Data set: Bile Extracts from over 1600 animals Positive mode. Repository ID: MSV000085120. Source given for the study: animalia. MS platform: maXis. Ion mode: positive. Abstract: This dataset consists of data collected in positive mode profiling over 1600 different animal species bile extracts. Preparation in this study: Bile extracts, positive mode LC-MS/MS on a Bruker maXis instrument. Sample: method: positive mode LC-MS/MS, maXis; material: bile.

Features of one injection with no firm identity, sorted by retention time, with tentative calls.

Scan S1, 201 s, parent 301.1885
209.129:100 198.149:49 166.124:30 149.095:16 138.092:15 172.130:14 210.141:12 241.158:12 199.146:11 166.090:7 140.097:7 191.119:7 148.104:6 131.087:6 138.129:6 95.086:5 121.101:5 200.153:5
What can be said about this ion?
Fragments with one fitting formula: 138.092 C8H12NO+, 121.101 C9H13+, 95.086 C7H11+.

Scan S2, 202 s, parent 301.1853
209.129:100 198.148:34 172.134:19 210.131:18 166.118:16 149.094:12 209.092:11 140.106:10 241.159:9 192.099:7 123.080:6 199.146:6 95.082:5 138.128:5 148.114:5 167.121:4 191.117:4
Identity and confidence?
Ranked ion formulas (unconfirmed): C13H25N4O4+ 0.09. Fragments with one fitting formula: 138.128 C9H16N+.

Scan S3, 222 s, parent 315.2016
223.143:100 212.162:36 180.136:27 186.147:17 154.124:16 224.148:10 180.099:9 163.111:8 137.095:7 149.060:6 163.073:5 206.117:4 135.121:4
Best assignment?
Ranked ion formulas (unconfirmed): C14H27N4O4+ 0.22.

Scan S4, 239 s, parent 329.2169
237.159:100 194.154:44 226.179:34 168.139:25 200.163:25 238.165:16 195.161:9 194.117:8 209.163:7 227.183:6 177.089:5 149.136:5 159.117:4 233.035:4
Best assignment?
Ranked ion formulas (unconfirmed): C15H29N4O4+ 0.18. Fragments with one fitting formula: 168.139 C10H18NO+.

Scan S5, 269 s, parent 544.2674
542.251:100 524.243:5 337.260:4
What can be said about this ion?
Ranked ion formulas (unconfirmed): C26H43NO9P+ 0.11.

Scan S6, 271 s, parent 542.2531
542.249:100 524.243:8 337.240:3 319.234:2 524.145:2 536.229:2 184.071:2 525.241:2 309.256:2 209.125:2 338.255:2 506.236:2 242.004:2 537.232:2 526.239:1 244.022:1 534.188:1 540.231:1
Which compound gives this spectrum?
Ranked ion formulas (unconfirmed): C24H41NNaO11+ 0.22. Precursor loses H2O to 524.243.

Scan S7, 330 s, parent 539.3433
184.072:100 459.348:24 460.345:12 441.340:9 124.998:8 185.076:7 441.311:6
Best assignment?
Tentatively the lipid PC 17:1 (C25H48NO8P, [M+NH4]+).
Annotated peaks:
124.998 C4HN2O3+
184.072 C5H15NO4P+
441.340 C21H50N2O5P+ (C4H2O3 lost)
